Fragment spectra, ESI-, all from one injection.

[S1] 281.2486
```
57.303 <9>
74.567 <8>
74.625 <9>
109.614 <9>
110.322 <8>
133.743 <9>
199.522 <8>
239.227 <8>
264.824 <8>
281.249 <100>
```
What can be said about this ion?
Composition C18H33O2-; not identified further. A better scan would help confirm this. Eluted at 15.0 min. CE 77.

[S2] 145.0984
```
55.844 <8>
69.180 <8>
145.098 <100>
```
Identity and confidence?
Composition C6H13N2O2-; not identified further. A better scan would help confirm this. Eluted at 15.0 min. CE 77.

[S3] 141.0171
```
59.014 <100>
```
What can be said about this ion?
Likely salt cluster ion: C4H6O4Na-. A better scan would help confirm this. Estimated probability 0.95. Eluted at 15.1 min. CE 77.

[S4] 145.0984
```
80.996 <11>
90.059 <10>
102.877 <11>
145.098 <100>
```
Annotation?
Ion formula probably C6H13N2O2-. Eluted at 15.0 min. CE 77.

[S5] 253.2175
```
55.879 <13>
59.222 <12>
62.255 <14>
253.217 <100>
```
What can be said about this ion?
Ion formula probably C16H29O2-. A better scan would help confirm this. Eluted at 15.0 min. CE 77.

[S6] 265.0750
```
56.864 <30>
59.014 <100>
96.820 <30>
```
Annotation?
Ion formula probably C10H17O6S-. A better scan would help confirm this. Estimated probability 0.90. Eluted at 15.0 min. CE 77.
Annotated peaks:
59.014: C2H3O2-

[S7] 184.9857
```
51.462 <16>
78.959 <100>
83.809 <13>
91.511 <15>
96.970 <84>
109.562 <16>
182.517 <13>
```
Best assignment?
Tentatively 3-phosphoglyceric acid, O=C(O)C(O)COP(=O)(O)O (C3H7O7P, [M-H]-). Estimated probability 0.59. Eluted at 15.0 min. CE 77.
Annotated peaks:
78.959: O3P-
96.970: H2O4P-
Structure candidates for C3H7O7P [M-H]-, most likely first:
59% 3-phosphoglyceric acid, O=C(O)C(O)COP(=O)(O)O
22% 2-phosphoglyceric acid, O=C(O)C(CO)OP(=O)(O)O
3% phosphono 2,3-dihydroxypropanoate, O=C(OP(=O)(O)O)C(O)CO
16% not listed

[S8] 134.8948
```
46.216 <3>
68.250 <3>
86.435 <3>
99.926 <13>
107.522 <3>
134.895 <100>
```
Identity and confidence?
Reads as inorganic or metal-containing ion. A better scan would help confirm this. Estimated probability 0.78. Eluted at 15.0 min. CE 77.

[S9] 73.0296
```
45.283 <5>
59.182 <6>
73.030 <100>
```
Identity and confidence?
Composition C3H5O2-; not identified further. A better scan would help confirm this. Eluted at 15.0 min. CE 77.

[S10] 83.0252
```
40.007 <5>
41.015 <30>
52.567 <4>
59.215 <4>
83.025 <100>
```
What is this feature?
Ion C3H3N2O-, likely [M-H]- of C3H4N2O; structure open. Estimated probability 0.98. Eluted at 15.0 min. CE 77.
Structure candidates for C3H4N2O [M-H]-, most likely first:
45% N-cyanoacetamide, CC(=O)NC#N
55% not listed

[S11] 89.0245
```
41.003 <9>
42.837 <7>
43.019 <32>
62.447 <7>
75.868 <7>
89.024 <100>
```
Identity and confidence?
Composition C3H5O3-; not identified further. Estimated probability 1.00. Eluted at 15.1 min. CE 77.
Annotated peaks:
41.003: C2HO-
43.019: C2H3O-
89.024: C3H5O3- precursor

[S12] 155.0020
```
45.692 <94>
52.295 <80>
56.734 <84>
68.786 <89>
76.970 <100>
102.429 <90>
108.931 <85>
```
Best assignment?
Ion formula probably C3H7O5S-. A better scan would help confirm this. Eluted at 15.0 min. CE 77.

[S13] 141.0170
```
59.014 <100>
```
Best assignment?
Ion formula probably C4H6NaO4-. This ion alone may not settle the call. Estimated probability 0.86. Eluted at 15.0 min. CE 77.
Annotated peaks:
59.014: C2H3O2-

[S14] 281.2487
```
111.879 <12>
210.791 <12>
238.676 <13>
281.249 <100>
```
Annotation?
Composition C18H33O2-; not identified further. A better scan would help confirm this. Eluted at 15.1 min. CE 77.

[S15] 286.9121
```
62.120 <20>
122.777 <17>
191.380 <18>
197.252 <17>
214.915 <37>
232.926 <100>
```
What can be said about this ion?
Reads as inorganic or metal-containing ion. A better scan would help confirm this. Estimated probability 0.78. Eluted at 15.1 min. CE 77.

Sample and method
Mass spectrometer: Thermo Orbitrap Exploris 240
Run type: pooled QC
Sample: material: Bacterial cells
Title: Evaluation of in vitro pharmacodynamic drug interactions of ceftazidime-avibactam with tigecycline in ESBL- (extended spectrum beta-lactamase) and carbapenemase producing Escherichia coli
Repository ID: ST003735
